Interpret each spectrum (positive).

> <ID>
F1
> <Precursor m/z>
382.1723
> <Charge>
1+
(60.0452, 8) "C2H6NO+"
(83.0498, 9) "C5H7O+"
(84.0450, 15) "C4H6NO+"
(84.0814, 7) "C5H10N+"
(85.0290, 6) "C4H5O2+"
(88.0762, 8) "C4H10NO+"
(96.0449, 9) "C5H6NO+"
(97.0290, 9) "C5H5O2+"
(98.0605, 16) "C5H8NO+"
(99.0445, 6) "C5H7O2+"
(111.0444, 8) "C6H7O2+"
(114.0554, 12) "C5H8NO2+"
(116.0708, 9) "C5H10NO2+"
(126.0552, 53) "C6H8NO2+"
(127.0393, 10) "C6H7O3+"
(138.0551, 100) "C7H8NO2+"
(139.0584, 7)
(144.0656, 40) "C6H10NO3+"
(148.0968, 9) "C6H14NO3+"
(160.0969, 8) "C7H14NO3+"
(168.0656, 44) "C8H10NO3+"
(174.1126, 8) "C8H16NO3+"
(180.0659, 6) "C9H10NO3+"
(186.0762, 62) "C8H12NO4+"
(190.1074, 20) "C8H16NO4+"
(203.1026, 15)
(204.0868, 93) "C8H14NO5+"
(205.0900, 8)
(218.1027, 7) "C9H16NO5+"
(332.1342, 8) "C14H22NO8+ (loss of CH6O2)"
(335.0654, 9)
(363.1192, 9)
(363.1555, 13)
(365.0985, 9)
(365.1371, 10)
(380.1679, 8)
//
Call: [M+H]+ of C15H27NO10; a weak lead is alpha-Fucp-(1->3)-GlcpNAcOMe, COC1OC(CO)C(O)C(OC2OC(C)C(O)C(O)C2O)C1NC(C)=O or something close to it. Class: Organooxygen compounds. Retention 1.8 min.

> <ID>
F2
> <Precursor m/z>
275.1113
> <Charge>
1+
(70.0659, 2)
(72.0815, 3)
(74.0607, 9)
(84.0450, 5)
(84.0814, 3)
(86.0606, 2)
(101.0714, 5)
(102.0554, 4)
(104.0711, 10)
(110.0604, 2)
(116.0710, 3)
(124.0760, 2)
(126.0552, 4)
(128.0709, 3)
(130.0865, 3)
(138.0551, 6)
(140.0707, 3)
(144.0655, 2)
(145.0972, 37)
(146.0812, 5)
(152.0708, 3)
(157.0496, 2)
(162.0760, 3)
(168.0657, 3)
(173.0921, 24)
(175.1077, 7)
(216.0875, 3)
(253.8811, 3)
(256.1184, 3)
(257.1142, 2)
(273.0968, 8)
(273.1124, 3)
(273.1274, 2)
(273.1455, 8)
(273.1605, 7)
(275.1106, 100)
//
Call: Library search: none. No formula scored well. Small ions: 173.0921 C7H13N2O3+, 146.0812 C6H12NO3+, 145.0972 C6H13N2O2+, 144.0655 C6H10NO3+, 116.0710 C5H10NO2+, 104.0711 C4H10NO2+, 102.0554 C4H8NO2+, 101.0714 C4H9N2O+, 86.0606 C4H8NO+, 84.0814 C5H10N+, 84.0450 C4H6NO+, 74.0607 C3H8NO+, 72.0815 C4H10N+, 70.0659 C4H8N+. Retention 1.8 min.

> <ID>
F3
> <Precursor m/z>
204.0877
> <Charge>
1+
(74.0607, 12) "C3H8NO+"
(82.0657, 13) "C5H8N+"
(83.0497, 11) "C5H7O+"
(84.0450, 24) "C4H6NO+"
(86.0970, 43) "C5H12N+"
(97.0290, 9) "C5H5O2+"
(98.0605, 19) "C5H8NO+"
(99.0445, 12) "C5H7O2+"
(101.0602, 39) "C5H9O2+"
(111.0444, 16) "C6H7O2+ (loss of C2H7NO3)"
(111.0920, 21)
(113.0600, 10) "C6H9O2+ (loss of C2H5NO3)"
(118.0865, 19) "C5H12NO2+ (loss of C3H2O3)"
(124.0759, 13) "C7H10NO+ (loss of CH4O4)"
(125.0600, 13) "C7H9O2+ (loss of CH5NO3)"
(126.0552, 65) "C6H8NO2+ (loss of C2H6O3)"
(128.0708, 29) "C6H10NO2+ (loss of C2H4O3)"
(130.0864, 13) "C6H12NO2+ (loss of C2H2O3)"
(136.0757, 10)
(138.0551, 76) "C7H8NO2+ (loss of CH6O3)"
(140.0706, 17) "C7H10NO2+ (loss of CH2O2 + H2O)"
(142.0864, 14) "C7H12NO2+ (loss of CH2O3)"
(144.0656, 31) "C6H10NO3+ (loss of C2H4O2)"
(149.0235, 36)
(154.0863, 26)
(156.1021, 33)
(163.9402, 14)
(168.0657, 17) "C8H10NO3+ (loss of 2 H2O)"
(169.0972, 59)
(170.1052, 85)
(186.0763, 18) "C8H12NO4+ (loss of H2O)"
(186.1126, 100)
(187.1164, 10)
(202.1075, 14)
(202.1227, 12)
(204.0872, 34) "precursor"
//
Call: Best ion formula, uncertain: C8H14NO5+. Retention 1.9 min.
Possible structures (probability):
- N-acetylglucosamine, CC(=O)NC1C(O)OC(CO)C(O)C1O as [M+H-H2O]+, p=0.09
- N-Acetyl-D-Mannosamine, CC(=O)NC(C=O)C(O)C(O)C(O)CO as [M+H-H2O]+, p=0.05
- CC1=NC2C(O1)OC(CO)C(O)C2O as [M+H]+, p=0.05
- none of these, p=0.81

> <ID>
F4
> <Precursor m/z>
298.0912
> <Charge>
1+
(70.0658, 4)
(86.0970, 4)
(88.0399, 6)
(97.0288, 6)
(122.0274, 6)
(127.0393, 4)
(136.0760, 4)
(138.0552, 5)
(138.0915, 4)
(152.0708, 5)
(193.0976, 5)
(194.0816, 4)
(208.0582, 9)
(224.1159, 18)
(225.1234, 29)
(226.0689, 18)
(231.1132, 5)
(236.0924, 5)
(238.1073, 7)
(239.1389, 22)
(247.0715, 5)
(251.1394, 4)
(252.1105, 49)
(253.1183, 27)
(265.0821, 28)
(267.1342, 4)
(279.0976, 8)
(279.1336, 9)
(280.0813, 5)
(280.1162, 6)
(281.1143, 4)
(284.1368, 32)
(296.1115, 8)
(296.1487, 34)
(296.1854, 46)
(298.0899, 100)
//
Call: Ion formula C11H17NNaO7+; adduct and structure open. This ion alone may not settle the call. Retention 2.2 min.

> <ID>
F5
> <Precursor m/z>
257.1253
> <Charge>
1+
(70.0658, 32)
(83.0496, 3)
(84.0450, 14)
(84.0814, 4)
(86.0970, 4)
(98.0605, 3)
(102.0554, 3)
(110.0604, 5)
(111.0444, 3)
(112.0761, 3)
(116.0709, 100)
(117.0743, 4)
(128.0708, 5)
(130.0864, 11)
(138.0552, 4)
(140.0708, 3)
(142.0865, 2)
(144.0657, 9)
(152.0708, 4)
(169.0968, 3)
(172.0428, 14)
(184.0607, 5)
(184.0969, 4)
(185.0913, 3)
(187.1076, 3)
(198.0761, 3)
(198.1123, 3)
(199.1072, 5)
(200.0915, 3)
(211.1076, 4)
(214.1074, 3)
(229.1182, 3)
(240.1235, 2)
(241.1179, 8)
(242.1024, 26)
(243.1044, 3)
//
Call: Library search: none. Candidate ion formulas, none certain: C10H17N4O4+ 0.34. Small ions: 144.0657 C6H10NO3+, 116.0709 C5H10NO2+, 84.0450 C4H6NO+, 70.0658 C4H8N+. Retention 2.2 min.

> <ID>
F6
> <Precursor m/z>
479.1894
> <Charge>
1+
(60.0452, 2)
(70.0659, 2)
(83.0496, 2)
(84.0449, 5) "C4H6NO+"
(96.0449, 3)
(97.0289, 2)
(98.0605, 5) "C5H8NO+"
(99.0444, 2)
(109.0289, 2)
(110.0604, 3)
(111.0444, 3)
(126.0552, 28) "C6H8NO2+"
(127.0394, 2)
(127.0584, 2)
(128.0709, 3)
(138.0551, 100) "C7H8NO2+"
(139.0585, 6)
(140.0708, 2)
(144.0657, 21) "C6H10NO3+"
(152.0707, 2)
(168.0656, 43) "C8H10NO3+"
(169.0694, 2)
(170.0813, 2)
(186.0762, 39) "C8H12NO4+"
(187.0800, 3)
(204.0868, 76) "C8H14NO5+"
(205.0902, 5)
(276.1079, 4)
(460.1336, 2)
(462.1497, 2)
//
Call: [M+H-H2O]+ of C19H32N2O13; probably (NAG)(NAM)-None, CC(=O)NC1C(OC2C(CO)OC(O)C(NC(C)=O)C2OC(C)C(=O)O)OC(CO)C(O)C1O or a near isomer. Retention 2.2 min.
Possible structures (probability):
- (NAG)(NAM)-None, CC(=O)NC1C(OC2C(CO)OC(O)C(NC(C)=O)C2OC(C)C(=O)O)OC(CO)C(O)C1O as [M+H-H2O]+, p=0.48
- (NAG)(anNAM)-None, CC(=O)NC1C(OC2C3COC(O3)C(NC(C)=O)C2OC(C)C(=O)O)OC(CO)C(O)C1O as [M+H]+, p=0.07
- beta-MurNAc-(1->4)-GlcpNAc, CC(=O)NC1C(O)OC(CO)C(OC2OC(CO)C(O)C(OC(C)C(=O)O)C2NC(C)=O)C1O as [M+H-H2O]+, p=0.07
- CC(=O)NC1C(OC(=O)C(C)OC2C(O)C(CO)OC(O)C2NC(C)=O)OC(CO)C(O)C1O as [M+H-H2O]+, p=0.03
- none of these, p=0.35

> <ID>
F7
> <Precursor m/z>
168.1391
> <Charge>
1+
(84.9603, 18)
(93.0704, 2)
(96.0448, 1)
(98.0604, 2)
(101.0424, 2)
(103.0546, 1)
(107.0496, 2)
(107.0860, 2)
(109.0288, 1)
(109.0652, 2)
(110.0603, 2)
(110.0968, 9) "C7H12N+ (loss of C3H6O)"
(111.0444, 3)
(120.0810, 64) "C8H10N+ (loss of C2H8O)"
(121.0843, 22)
(123.0806, 1)
(125.9865, 2)
(126.0552, 4)
(128.0195, 1)
(128.0708, 5)
(128.9509, 12)
(131.0493, 2)
(136.0392, 1)
(136.0757, 6)
(137.0232, 2)
(138.0550, 3)
(141.0546, 2)
(146.9614, 2)
(149.0235, 2)
(149.0599, 1)
(150.0551, 1)
(150.0914, 2)
(154.0499, 3)
(166.0864, 6)
(166.1227, 4)
(168.1383, 100) "precursor"
//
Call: Best ion formula, uncertain: C10H18NO+. Retention 2.2 min.

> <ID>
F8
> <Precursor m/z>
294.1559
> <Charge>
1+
(70.0659, 18) "C4H8N+"
(74.0608, 18) "C3H8NO+"
(85.0290, 24) "C4H5O2+"
(88.0398, 19) "C3H6NO2+"
(98.0606, 18) "C5H8NO+"
(99.0445, 15) "C5H7O2+"
(110.0604, 16) "C6H8NO+"
(111.0444, 16) "C6H7O2+"
(120.0811, 18) "C8H10N+"
(124.0759, 18) "C7H10NO+"
(136.0758, 14) "C8H10NO+"
(139.0392, 14) "C7H7O3+"
(148.0757, 14) "C9H10NO+"
(152.0707, 14) "C8H10NO2+"
(160.0970, 27) "C7H14NO3+"
(182.0814, 16) "C9H12NO3+"
(190.0863, 14) "C11H12NO2+"
(194.0814, 17) "C10H12NO3+"
(204.1019, 16) "C12H14NO2+ (loss of H10O5)"
(226.1073, 15) "C11H16NO4+ (loss of CH8O3)"
(231.1124, 18)
(234.1121, 18)
(244.1181, 35) "C11H18NO5+ (loss of CH6O2)"
(249.1235, 23)
(262.1287, 98) "C11H20NO6+ (loss of CH4O)"
(275.1024, 31)
(275.1391, 20)
(276.0861, 22)
(276.1204, 18)
(277.1186, 50)
(278.1022, 22)
(278.1357, 14)
(292.1152, 14)
(292.1532, 100)
(292.1904, 59)
(294.1526, 77) "precursor"
//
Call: Best ion formula, uncertain: C12H24NO7+. Retention 2.3 min.

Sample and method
Listed for the study as a whole: Synechococcus, environmental samples
Acquired on: Q Exactive HF-X
Preparation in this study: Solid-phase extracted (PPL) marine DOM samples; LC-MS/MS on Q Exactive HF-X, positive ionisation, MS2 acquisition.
Method: positive mode, MS2, Q Exactive HF-X
Study: DOM Interlab-LCMS 2021 - lab 18
Tags: DOM, Interlab LCMS
